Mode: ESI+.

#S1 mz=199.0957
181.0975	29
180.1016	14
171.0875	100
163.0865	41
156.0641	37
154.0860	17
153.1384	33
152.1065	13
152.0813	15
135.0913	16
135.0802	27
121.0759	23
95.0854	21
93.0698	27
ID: Precursor loses CH2O2 + H2O to 135.0802. Fragments with one fitting formula: 154.0860 C8H12NO2+, 152.0813 C7H10N3O+, 135.0913 C8H11N2+, 135.0802 C9H11O+, 121.0759 C7H9N2+, 95.0854 C7H11+, 93.0698 C7H9+. Elutes at 0.9 min.

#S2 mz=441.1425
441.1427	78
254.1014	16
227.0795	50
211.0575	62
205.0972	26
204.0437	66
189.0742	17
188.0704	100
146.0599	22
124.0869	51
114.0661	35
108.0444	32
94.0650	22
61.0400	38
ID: [M+H]+ of C18H24N4O7S; best candidate, uncertain: Cc1cc(C)nc(NS(=O)(=O)c2ccc(NC3OC(CO)C(O)C(O)C3O)cc2)n1. Likely class: Benzene and substituted derivatives. This scan alone may not settle the call. Confidence 0.68. Elutes at 0.9 min.
Possible structures for C18H24N4O7S [M+H]+ (probability): Cc1cc(C)nc(NS(=O)(=O)c2ccc(NC3OC(CO)C(O)C(O)C3O)cc2)n1 (0.68) | other (0.32)
Peak assignments: 94.0650 = C6H8N+ | 108.0444 = C6H6NO+ | 114.0661 = C4H8N3O+ | 124.0869 = C6H10N3+ | 146.0599 = C9H8NO+ | 188.0704 = C11H10NO2+ | 205.0972 = C11H13N2O2+ | 211.0575 = C14H11S+ | 227.0795 = C10H13NO5+• | 254.1014 = C12H16NO5+ (C6H9N3O2S lost) | 441.1427 = C18H25N4O7S+ precursor

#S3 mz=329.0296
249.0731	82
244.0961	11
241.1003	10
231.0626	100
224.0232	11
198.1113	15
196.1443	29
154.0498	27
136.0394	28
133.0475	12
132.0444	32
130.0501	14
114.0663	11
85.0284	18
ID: Best ion formula, uncertain: C11H14NaO8S+. This ion alone may not settle the call. Elutes at 0.9 min.

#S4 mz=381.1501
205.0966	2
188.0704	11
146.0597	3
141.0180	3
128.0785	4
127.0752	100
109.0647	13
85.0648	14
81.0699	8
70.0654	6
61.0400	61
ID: Candidate ion formulas, none certain: C14H25N2O10+, score 0.89. If right, neutral C14H24N2O10, [M+H]+. Assuming C14H25N2O10+: assigned ions: 188.0704 C11H10NO2+, 127.0752 C7H11O2+, 109.0647 C7H9O+, 85.0648 C5H9O+, 81.0699 C6H9+, 70.0654 C4H8N+. Elutes at 0.9 min.

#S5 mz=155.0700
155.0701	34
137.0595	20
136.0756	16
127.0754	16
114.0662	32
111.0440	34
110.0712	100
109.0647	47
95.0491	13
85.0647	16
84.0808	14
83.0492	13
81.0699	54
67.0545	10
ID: Precursor loses H2O to 137.0595, CO to 127.0754, CH2O2 to 109.0647, C2H2O3 to 81.0699. Fragments with one fitting formula: 127.0754 C7H11O2+, 114.0662 C4H8N3O+, 111.0440 C6H7O2+, 110.0712 C5H8N3+, 109.0647 C7H9O+, 95.0491 C6H7O+, 85.0647 C5H9O+, 83.0492 C5H7O+, 81.0699 C6H9+, 67.0545 C5H7+. Elutes at 1.0 min.

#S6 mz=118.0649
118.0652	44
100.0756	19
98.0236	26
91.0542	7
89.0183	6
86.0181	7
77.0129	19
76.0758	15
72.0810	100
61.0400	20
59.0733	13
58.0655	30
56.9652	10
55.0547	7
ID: Best ion formula, uncertain: C8H8N+. Elutes at 1.0 min.

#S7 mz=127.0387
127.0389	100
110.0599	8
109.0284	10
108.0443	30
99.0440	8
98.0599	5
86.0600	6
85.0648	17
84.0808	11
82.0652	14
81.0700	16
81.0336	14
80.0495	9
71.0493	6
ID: Precursor loses H2O to 109.0284, CO to 99.0440, CH2O2 to 81.0336. Fragments with one fitting formula: 109.0284 C6H5O2+, 99.0440 C5H7O2+, 81.0336 C5H5O+, 71.0493 C4H7O+. Elutes at 1.0 min.

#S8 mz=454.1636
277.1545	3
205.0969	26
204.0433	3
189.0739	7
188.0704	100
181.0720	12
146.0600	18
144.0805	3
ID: Best ion formula, uncertain: C19H25N4O9+. What was isolated is the M+1 isotope of that ion. Confidence 0.64. Elutes at 1.0 min.

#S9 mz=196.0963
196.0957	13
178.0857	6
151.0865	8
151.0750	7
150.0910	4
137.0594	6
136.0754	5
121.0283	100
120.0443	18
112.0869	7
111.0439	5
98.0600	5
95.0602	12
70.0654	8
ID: Ion C10H14NO3+, likely [M+H]+ of C10H13NO3; structure open. Confidence 0.73. Elutes at 1.0 min.
Possible structures for C10H13NO3 [M+H]+ (probability): Metyrosine, CC(N)(Cc1ccc(O)cc1)C(=O)O (0.06) | CC12C(=O)NC(=O)C1(C)C1CCC2O1 (0.04) | other (0.90)
Peak assignments: 70.0654 = C4H8N+ (C6H6O3 lost) | 98.0600 = C5H8NO+ (C5H6O2 lost) | 111.0439 = C6H7O2+ (C4H7NO lost) | 120.0443 = C7H6NO+ (C3H8O2 lost) | 121.0283 = C7H5O2+ (C3H9NO lost) | 136.0754 = C8H10NO+ (C2H4O2 lost) | 137.0594 = C8H9O2+ (C2H5NO lost) | 150.0910 = C9H12NO+ (CH2O2 lost) | 151.0750 = C9H11O2+ (CH3NO lost) | 178.0857 = C10H12NO2+ (H2O lost) | 196.0957 = C10H14NO3+ precursor

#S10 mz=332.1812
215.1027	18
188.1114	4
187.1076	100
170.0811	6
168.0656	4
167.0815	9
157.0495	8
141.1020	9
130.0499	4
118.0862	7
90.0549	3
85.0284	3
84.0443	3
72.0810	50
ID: [M+H]+ of C14H25N3O6; a weak lead is Asp-Val-Val, CC(C)C(NC(=O)C(NC(=O)C(N)CC(=O)O)C(C)C)C(=O)O or something close to it. Confidence 0.51. Elutes at 1.0 min.
Possible structures for C14H25N3O6 [M+H]+ (probability): Asp-Val-Val, CC(C)C(NC(=O)C(NC(=O)C(N)CC(=O)O)C(C)C)C(=O)O (0.15) | Val-Asp-Val, CC(C)C(N)C(=O)NC(CC(=O)O)C(=O)NC(C(=O)O)C(C)C (0.03) | other (0.82)
Peak assignments: 72.0810 = C4H10N+ | 118.0862 = C5H12NO2+ | 130.0499 = C5H8NO3+ | 141.1020 = C7H13N2O+ (C7H13NO5 lost) | 157.0495 = C7H9O4+ (C7H17N3O2 lost) | 167.0815 = C8H11N2O2+ (C6H15NO4 lost) | 168.0656 = C8H10NO3+ (C6H16N2O3 lost) | 170.0811 = C8H12NO3+ (C6H14N2O3 lost) | 187.1076 = C8H15N2O3+ (C6H11NO3 lost) | 215.1027 = C9H15N2O4+ (C5H11NO2 lost)

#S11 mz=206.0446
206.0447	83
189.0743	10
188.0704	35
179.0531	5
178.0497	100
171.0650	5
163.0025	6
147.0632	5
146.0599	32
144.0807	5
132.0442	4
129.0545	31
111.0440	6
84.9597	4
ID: [M+H]+ of C10H7NO4, probably xanthurenic acid, O=C(O)c1cc(O)c2cccc(O)c2n1. Likely class: Quinolines and derivatives. Confidence 0.73. Elutes at 1.0 min.
Possible structures for C10H7NO4 [M+H]+ (probability): xanthurenic acid, O=C(O)c1cc(O)c2cccc(O)c2n1 (0.73) | other (0.27)
Peak assignments: 132.0442 = C8H6NO+ (C2H2O3 lost) | 178.0497 = C9H8NO3+ (CO lost) | 206.0447 = C10H8NO4+ precursor

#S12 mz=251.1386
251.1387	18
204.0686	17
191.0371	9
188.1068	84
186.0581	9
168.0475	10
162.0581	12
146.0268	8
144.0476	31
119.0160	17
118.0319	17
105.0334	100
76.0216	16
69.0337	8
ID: [M+H]+ of C13H18N2O3, probably 2-amino-6-(phenylformamido)hexanoic acid, NC(CCCCNC(=O)c1ccccc1)C(=O)O. Likely class: Carboxylic acids and derivatives. Confidence 0.71. Elutes at 1.0 min.
Possible structures for C13H18N2O3 [M+H]+ (probability): 2-amino-6-(phenylformamido)hexanoic acid, NC(CCCCNC(=O)c1ccccc1)C(=O)O (0.71) | 6-amino-2-benzamidohexanoic acid, NCCCCC(NC(=O)c1ccccc1)C(=O)O (0.05) | other (0.24)
Peak assignments: 69.0337 = C4H5O+ (C9H14N2O2 lost) | 105.0334 = C7H5O+ benzoyl | 188.1068 = C12H14NO+ (CH5NO2 lost) | 251.1387 = C13H19N2O3+ precursor

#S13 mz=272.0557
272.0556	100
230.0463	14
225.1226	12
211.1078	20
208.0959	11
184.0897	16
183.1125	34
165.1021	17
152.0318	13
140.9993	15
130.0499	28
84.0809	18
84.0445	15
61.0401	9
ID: Ion C9H15NNaO5S+, likely [M+Na]+ of C9H15NO5S; structure open. Elutes at 1.0 min.

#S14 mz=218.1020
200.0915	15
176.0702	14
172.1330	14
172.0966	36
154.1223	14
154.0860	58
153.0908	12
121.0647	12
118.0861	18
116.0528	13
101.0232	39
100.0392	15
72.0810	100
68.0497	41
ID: [M+H]+ of C9H15NO5; best candidate, uncertain: 2-(3-carboxypropanoylamino)-3-methylbutanoic acid, CC(C)C(NC(=O)CCC(=O)O)C(=O)O. Confidence 0.68. Elutes at 1.0 min.
Possible structures for C9H15NO5 [M+H]+ (probability): 2-(3-carboxypropanoylamino)-3-methylbutanoic acid, CC(C)C(NC(=O)CCC(=O)O)C(=O)O (0.68) | N-(3-carboxypropanoyl)-norvaline, CCCC(NC(=O)CCC(=O)O)C(=O)O (0.04) | other (0.28)
Peak assignments: 68.0497 = C4H6N+ (C5H10O5 lost) | 72.0810 = C4H10N+ (C5H6O5 lost) | 100.0392 = C4H6NO2+ (C5H10O3 lost) | 101.0232 = C4H5O3+ (C5H11NO2 lost) | 118.0861 = C5H12NO2+ (C4H4O3 lost) | 121.0647 = C8H9O+ (CH7NO4 lost) | 154.0860 = C8H12NO2+ (CH2O2 + H2O lost) | 172.0966 = C8H14NO3+ (CH2O2 lost) | 200.0915 = C9H14NO4+ (H2O lost)

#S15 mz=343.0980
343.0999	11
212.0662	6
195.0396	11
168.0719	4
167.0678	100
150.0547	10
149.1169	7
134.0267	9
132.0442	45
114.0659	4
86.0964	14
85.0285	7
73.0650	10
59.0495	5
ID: Fragments with one fitting formula: 149.1169 C7H17O3+, 86.0964 C5H12N+, 85.0285 C4H5O2+, 73.0650 C4H9O+, 59.0495 C3H7O+. Elutes at 1.0 min.

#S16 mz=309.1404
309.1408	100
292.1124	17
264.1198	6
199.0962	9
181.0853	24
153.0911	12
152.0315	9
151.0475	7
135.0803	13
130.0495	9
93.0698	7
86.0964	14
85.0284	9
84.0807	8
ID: Precursor loses CH3NO to 264.1198. Fragments with one fitting formula: 153.0911 C9H13O2+, 135.0803 C9H11O+, 130.0495 C5H8NO3+, 93.0698 C7H9+, 86.0964 C5H12N+, 85.0284 C4H5O2+, 84.0807 C5H10N+. Elutes at 1.0 min.

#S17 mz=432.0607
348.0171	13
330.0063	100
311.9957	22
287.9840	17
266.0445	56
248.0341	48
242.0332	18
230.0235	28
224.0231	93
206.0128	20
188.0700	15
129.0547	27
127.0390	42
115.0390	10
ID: Fragments with one fitting formula: 129.0547 C6H9O3+, 127.0390 C6H7O3+, 115.0390 C5H7O3+. Elutes at 1.0 min.

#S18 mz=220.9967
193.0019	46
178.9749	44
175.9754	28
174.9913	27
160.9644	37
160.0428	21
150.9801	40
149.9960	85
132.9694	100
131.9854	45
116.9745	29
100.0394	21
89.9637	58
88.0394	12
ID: Reads as inorganic or metal-containing ion. Confidence 0.80. Elutes at 1.1 min.

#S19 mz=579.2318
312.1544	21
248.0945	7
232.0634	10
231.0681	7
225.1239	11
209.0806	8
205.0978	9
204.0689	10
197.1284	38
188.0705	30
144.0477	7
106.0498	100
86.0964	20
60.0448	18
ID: Fragments with one fitting formula: 106.0498 C3H8NO3+, 86.0964 C5H12N+, 60.0448 C2H6NO+. Elutes at 1.1 min.

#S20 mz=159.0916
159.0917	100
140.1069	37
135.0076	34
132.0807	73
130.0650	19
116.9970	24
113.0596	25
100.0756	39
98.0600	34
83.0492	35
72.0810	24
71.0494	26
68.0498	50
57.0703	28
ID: Best ion formula, uncertain: C10H11N2+. Much of the strong signal is not assigned to this ion. Elutes at 1.1 min.

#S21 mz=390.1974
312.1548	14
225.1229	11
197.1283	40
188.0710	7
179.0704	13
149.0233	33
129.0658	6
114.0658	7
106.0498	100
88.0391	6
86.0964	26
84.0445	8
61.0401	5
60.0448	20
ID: Fragments with one fitting formula: 129.0658 C5H9N2O2+, 114.0658 C4H8N3O+, 106.0498 C3H8NO3+, 88.0391 C3H6NO2+, 86.0964 C5H12N+, 84.0445 C4H6NO+, 60.0448 C2H6NO+. Elutes at 1.1 min.

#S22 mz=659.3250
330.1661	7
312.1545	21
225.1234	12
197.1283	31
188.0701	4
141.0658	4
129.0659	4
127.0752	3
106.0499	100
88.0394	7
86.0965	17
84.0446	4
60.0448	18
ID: Best ion formula, uncertain: C28H47N6O12+. Confidence 0.89. Elutes at 1.1 min.
Possible structures for C14H23N3O6 [2M+H]+ (probability): CC(C)CC(NC(=O)C1CCC(=O)N1)C(=O)NC(CO)C(=O)O (in silico) (0.20) | other (0.80)
Peak assignments: 60.0448 = C2H6NO+ | 86.0965 = C5H12N+ | 88.0394 = C3H6NO2+ | 106.0499 = C3H8NO3+ | 188.0701 = C11H10NO2+ | 197.1283 = C10H17N2O2+ | 225.1234 = C11H17N2O3+ | 312.1545 = C14H22N3O5+ | 330.1661 = C14H24N3O6+

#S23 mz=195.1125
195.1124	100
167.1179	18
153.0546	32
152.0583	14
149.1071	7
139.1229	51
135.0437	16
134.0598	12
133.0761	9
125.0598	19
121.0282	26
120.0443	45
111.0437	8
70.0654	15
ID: Ion C10H15N2O2+, likely [M+H]+ of C10H14N2O2; structure open. Confidence 0.75. Elutes at 1.1 min.
Possible structures for C10H14N2O2 [M+H]+ (probability): O=C1C2CCCN2C(=O)C2CCCN12 (0.11) | other (0.89)
Peak assignments: 70.0654 = C4H8N+ (C6H7NO2 lost) | 111.0437 = C6H7O2+ (C4H8N2 lost) | 120.0443 = C7H6NO+ (C3H9NO lost) | 121.0282 = C7H5O2+ (C3H10N2 lost) | 125.0598 = C7H9O2+ (C3H6N2 lost) | 133.0761 = C8H9N2+ (C2H6O2 lost) | 134.0598 = C8H8NO+ (C2H7NO lost) | 135.0437 = C8H7O2+ (C2H8N2 lost) | 139.1229 = C8H15N2+ (C2O2 lost) | 149.1071 = C9H13N2+ (CH2O2 lost) | 152.0583 = C7H8N2O2+• | 167.1179 = C9H15N2O+ (CO lost) | 195.1124 = C10H15N2O2+ precursor

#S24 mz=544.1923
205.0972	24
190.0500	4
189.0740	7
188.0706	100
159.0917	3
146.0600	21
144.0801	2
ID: Candidate ion formulas, none certain: C26H30N3O10+, score 0.13. Elutes at 1.1 min.

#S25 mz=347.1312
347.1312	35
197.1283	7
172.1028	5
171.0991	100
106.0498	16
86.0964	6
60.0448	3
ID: Ion formula C13H24NaO9+; adduct and structure open. This scan alone may not settle the call. Confidence 0.92. Elutes at 1.1 min.
Peak assignments: 171.0991 = C7H16NaO3+ (C6H8O6 lost) | 347.1312 = C13H24NaO9+ precursor

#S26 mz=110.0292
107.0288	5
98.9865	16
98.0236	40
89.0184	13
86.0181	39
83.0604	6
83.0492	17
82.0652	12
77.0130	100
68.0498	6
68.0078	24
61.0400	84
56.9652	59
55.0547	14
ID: No annotation. Elutes at 1.2 min.

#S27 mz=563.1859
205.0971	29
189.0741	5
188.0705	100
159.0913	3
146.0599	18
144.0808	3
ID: Best ion formula, uncertain: C26H31N2O12+. This ion alone may not settle the call. Confidence 0.60. Elutes at 1.2 min.
Peak assignments: 146.0599 = C9H8NO+ | 188.0705 = C11H10NO2+ | 205.0971 = C11H13N2O2+

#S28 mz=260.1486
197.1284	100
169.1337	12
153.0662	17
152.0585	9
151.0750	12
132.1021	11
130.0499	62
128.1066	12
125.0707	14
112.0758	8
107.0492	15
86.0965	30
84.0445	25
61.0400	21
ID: Ion C12H22NO5+, likely [M+H]+ of C12H21NO5; structure open. This scan alone may not settle the call. Confidence 0.71. Elutes at 1.2 min.
Peak assignments: 84.0445 = C4H6NO+ (C8H16O4 lost) | 86.0965 = C5H12N+ (C7H10O5 lost) | 107.0492 = C7H7O+ (C5H15NO4 lost) | 112.0758 = C6H10NO+ (C6H12O4 lost) | 128.1066 = C7H14NO+ (C5H8O4 lost) | 130.0499 = C5H8NO3+ (C7H14O2 lost) | 132.1021 = C6H14NO2+ (C6H8O3 lost) | 151.0750 = C9H11O2+ (C3H11NO3 lost)

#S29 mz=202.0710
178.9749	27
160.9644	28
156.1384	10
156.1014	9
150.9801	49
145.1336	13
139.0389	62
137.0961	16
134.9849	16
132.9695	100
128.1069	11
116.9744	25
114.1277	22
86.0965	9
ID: Best ion formula, uncertain: C8H12NO5+. This ion alone may not settle the call. Much of the strong signal is not assigned to this ion. Elutes at 1.2 min.

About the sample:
Organism: Homo sapiens
MS platform: Q Exactive
Preparation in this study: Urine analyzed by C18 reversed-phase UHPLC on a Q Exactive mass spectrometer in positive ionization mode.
Material: urine
Clinical group: healthy
Method: C18 RP-UHPLC positive mode, Q Exactive
Title: SEED Grants - - Urine
